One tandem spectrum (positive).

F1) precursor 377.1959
95.0859: 39 C7H11+, 133.1015: 40 C10H13+, 238.2164: 100, 274.1936: 68 C18H26O2+•, 299.1649: 37 C19H23O3+ loss of C2H6O3, 313.1803: 46 C20H25O3+ loss of CH2O2 + H2O,
331.1908: 37 C20H27O4+ loss of CH2O2, 341.1741: 48, 359.1850: 60, 377.1988: 90 C21H29O6+ precursor
Interpretation: C21H29O6+; most likely C21H28O6 as [M+H]+. No structure assigned. Likely class: Prenol lipids. Estimated probability 0.93. Elutes at 8.5 min.

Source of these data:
Source given for the study: environmental samples
MS platform: Q Exactive
Preparation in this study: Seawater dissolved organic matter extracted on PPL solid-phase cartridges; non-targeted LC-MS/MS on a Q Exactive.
Extract: PPL solid-phase extraction
Setting: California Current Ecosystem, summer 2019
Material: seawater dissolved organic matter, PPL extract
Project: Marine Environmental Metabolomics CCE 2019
